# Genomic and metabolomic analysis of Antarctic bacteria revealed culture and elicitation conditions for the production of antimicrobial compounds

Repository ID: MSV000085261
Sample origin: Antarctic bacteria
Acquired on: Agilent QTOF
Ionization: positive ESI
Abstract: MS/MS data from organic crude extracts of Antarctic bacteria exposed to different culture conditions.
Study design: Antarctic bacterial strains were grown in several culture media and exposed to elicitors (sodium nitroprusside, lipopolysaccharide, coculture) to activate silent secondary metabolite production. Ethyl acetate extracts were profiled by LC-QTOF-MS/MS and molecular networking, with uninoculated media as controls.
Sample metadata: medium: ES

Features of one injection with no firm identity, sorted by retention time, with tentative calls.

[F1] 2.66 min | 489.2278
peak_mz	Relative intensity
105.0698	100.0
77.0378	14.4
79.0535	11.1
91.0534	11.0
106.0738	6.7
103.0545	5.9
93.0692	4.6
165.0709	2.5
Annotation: Low-mass fragments fit 105.0698 C8H9+, 103.0545 C8H7+. Ranked ion formulas (unconfirmed): C21H38NaO11+ (94% of fragment height). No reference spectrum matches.

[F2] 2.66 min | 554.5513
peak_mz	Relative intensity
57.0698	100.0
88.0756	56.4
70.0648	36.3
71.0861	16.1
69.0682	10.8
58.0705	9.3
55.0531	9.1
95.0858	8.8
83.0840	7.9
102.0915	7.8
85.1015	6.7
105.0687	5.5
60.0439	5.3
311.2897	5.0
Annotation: Best ion formula, uncertain: C35H72NO3+.
Peak assignments: 55.0531 C4H7+ | 57.0698 C4H9+ | 69.0682 C5H9+ | 71.0861 C5H11+ | 83.0840 C6H11+ | 85.1015 C6H13+ | 95.0858 C7H11+ | 105.0687 C8H9+

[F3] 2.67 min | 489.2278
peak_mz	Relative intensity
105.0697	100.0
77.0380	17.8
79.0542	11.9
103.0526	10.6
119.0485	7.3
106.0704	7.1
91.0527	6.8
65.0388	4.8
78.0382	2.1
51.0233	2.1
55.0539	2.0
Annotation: Low-mass fragments fit 105.0697 C8H9+, 79.0542 C6H7+. Formula: undetermined. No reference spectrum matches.

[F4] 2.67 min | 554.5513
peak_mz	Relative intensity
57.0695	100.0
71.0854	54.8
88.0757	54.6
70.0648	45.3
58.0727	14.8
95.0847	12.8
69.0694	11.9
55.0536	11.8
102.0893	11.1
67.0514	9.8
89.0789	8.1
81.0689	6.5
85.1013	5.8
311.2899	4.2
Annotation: Best ion formula, uncertain: C35H72NO3+.
Peak assignments: 55.0536 C4H7+ | 57.0695 C4H9+ | 69.0694 C5H9+ | 71.0854 C5H11+ | 81.0689 C6H9+ | 85.1013 C6H13+ | 95.0847 C7H11+

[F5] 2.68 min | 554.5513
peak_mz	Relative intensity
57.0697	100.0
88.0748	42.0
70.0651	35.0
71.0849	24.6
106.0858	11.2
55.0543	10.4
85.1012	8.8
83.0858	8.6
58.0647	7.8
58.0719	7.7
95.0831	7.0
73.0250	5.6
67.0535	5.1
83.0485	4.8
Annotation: Best ion formula, uncertain: C35H72NO3+.
Peak assignments: 55.0543 C4H7+ | 57.0697 C4H9+ | 67.0535 C5H7+ | 71.0849 C5H11+ | 83.0485 C5H7O+ | 83.0858 C6H11+ | 85.1012 C6H13+

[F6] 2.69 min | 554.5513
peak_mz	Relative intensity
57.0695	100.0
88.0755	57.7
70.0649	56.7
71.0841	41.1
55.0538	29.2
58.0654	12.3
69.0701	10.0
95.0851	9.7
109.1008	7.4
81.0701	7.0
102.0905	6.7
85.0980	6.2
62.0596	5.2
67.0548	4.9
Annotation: Best ion formula, uncertain: C35H72NO3+.
Peak assignments: 55.0538 C4H7+ | 57.0695 C4H9+ | 67.0548 C5H7+ | 69.0701 C5H9+ | 71.0841 C5H11+ | 81.0701 C6H9+ | 95.0851 C7H11+ | 109.1008 C8H13+

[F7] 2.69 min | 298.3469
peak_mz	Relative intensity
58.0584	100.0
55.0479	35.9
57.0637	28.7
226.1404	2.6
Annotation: Best ion formula, uncertain: C20H44N+. Some main peaks are unassigned, so the spectrum may be mixed.

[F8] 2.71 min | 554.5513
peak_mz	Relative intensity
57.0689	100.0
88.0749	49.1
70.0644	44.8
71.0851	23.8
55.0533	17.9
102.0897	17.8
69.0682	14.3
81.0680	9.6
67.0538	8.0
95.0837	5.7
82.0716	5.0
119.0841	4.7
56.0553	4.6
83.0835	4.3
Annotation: Best ion formula, uncertain: C35H72NO3+.
Peak assignments: 55.0533 C4H7+ | 57.0689 C4H9+ | 67.0538 C5H7+ | 69.0682 C5H9+ | 71.0851 C5H11+ | 81.0680 C6H9+ | 95.0837 C7H11+ | 119.0841 C9H11+

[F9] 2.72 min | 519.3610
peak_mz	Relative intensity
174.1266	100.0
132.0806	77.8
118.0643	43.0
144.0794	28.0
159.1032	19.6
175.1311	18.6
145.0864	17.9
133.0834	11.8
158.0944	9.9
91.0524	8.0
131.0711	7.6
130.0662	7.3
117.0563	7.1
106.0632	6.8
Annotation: Low-mass fragments fit 132.0806 C9H10N+. Ranked ion formulas (unconfirmed): C26H51N2O8+ (95% of fragment height). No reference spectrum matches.

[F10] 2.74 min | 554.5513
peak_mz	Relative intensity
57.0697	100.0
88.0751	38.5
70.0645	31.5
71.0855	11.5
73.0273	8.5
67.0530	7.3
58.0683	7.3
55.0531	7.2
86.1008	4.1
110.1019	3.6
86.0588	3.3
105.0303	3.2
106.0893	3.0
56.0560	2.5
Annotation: Best ion formula, uncertain: C35H72NO3+.
Peak assignments: 55.0531 C4H7+ | 57.0697 C4H9+ | 67.0530 C5H7+ | 71.0855 C5H11+ | 73.0273 C3H5O2+

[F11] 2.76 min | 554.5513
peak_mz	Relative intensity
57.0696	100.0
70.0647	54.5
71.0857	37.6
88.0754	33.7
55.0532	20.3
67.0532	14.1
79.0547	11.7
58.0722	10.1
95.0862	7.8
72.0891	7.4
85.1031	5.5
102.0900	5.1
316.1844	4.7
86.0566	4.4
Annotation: Best ion formula, uncertain: C35H72NO3+.
Peak assignments: 55.0532 C4H7+ | 57.0696 C4H9+ | 67.0532 C5H7+ | 71.0857 C5H11+ | 79.0547 C6H7+ | 95.0862 C7H11+

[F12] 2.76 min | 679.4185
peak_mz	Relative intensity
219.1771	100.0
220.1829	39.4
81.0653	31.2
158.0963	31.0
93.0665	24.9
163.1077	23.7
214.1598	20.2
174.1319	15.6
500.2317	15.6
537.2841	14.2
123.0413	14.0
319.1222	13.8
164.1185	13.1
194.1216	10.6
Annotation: Composition C39H60NaO8+; not identified further. Another ion of the same compound would help confirm this. Some main peaks are unassigned, so the spectrum may be mixed.

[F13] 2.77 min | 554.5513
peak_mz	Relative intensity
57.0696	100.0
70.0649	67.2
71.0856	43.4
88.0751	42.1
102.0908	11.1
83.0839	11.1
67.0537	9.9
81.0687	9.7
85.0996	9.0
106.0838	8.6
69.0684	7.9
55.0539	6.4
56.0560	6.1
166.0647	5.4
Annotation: Best ion formula, uncertain: C35H72NO3+.
Peak assignments: 55.0539 C4H7+ | 57.0696 C4H9+ | 67.0537 C5H7+ | 69.0684 C5H9+ | 71.0856 C5H11+ | 81.0687 C6H9+ | 83.0839 C6H11+ | 85.0996 C6H13+

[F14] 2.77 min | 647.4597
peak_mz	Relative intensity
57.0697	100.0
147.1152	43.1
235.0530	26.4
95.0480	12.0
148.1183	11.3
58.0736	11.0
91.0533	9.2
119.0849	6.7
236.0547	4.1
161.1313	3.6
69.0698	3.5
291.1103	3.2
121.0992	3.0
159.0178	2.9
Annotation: [M+H]+ of C42H63O3P; best candidate, uncertain: Irgafos 168, CC(C)(C)c1ccc(OP(Oc2ccc(C(C)(C)C)cc2C(C)(C)C)Oc2ccc(C(C)(C)C)cc2C(C)(C)C)c(C(C)(C)C)c1. Class: Benzene and substituted derivatives.
Possible structures for C42H63O3P [M+H]+ (probability): Irgafos 168, CC(C)(C)c1ccc(OP(Oc2ccc(C(C)(C)C)cc2C(C)(C)C)Oc2ccc(C(C)(C)C)cc2C(C)(C)C)c(C(C)(C)C)c1, p=0.53 | other, p=0.47
Peak assignments: 57.0697 C4H9+ | 91.0533 C7H7+ | 119.0849 C9H11+ | 147.1152 C11H15+

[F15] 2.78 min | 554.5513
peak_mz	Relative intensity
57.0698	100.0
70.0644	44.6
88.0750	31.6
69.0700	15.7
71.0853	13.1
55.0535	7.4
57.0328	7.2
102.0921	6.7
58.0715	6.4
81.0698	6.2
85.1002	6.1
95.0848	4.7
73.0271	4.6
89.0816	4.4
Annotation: Best ion formula, uncertain: C35H72NO3+.
Peak assignments: 55.0535 C4H7+ | 57.0328 C3H5O+ | 57.0698 C4H9+ | 69.0700 C5H9+ | 71.0853 C5H11+ | 73.0271 C3H5O2+ | 81.0698 C6H9+ | 85.1002 C6H13+ | 95.0848 C7H11+
